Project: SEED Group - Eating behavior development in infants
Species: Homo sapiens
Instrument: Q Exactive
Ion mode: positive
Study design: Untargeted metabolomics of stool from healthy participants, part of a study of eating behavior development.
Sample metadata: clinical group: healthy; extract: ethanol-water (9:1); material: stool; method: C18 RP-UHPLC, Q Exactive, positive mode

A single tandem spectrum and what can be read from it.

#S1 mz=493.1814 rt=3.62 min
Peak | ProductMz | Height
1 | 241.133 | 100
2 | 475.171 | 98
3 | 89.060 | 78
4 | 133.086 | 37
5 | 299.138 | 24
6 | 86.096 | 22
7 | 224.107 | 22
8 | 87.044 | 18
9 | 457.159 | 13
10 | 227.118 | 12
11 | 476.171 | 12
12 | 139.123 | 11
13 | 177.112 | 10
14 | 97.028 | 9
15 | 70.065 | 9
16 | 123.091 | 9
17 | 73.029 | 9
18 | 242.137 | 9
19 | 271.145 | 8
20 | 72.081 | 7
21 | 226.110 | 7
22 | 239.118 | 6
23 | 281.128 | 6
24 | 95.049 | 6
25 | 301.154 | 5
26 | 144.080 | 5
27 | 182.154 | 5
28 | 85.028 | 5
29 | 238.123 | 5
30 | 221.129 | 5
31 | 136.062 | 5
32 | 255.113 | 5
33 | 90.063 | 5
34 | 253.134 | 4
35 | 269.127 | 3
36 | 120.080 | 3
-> Mass differences fit H2O to 475.171. By mass alone: 144.080 C10H10N+, 139.123 C8H15N2+, 123.091 C7H11N2+, 97.028 C5H5O2+, 89.060 C4H9O2+, 87.044 C4H7O2+, 86.096 C5H12N+, 73.029 C3H5O2+, 72.081 C4H10N+, 70.065 C4H8N+. Commonly read as 89.060 (polyethylene glycol unit), 86.096 (leucine or isoleucine immonium), though other structures fit. Candidate ion formulas, none certain: C23H29N2O10+ (score 0.31, explains 93%); C24H33N2O5S2+ (score 0.10, explains 93%).
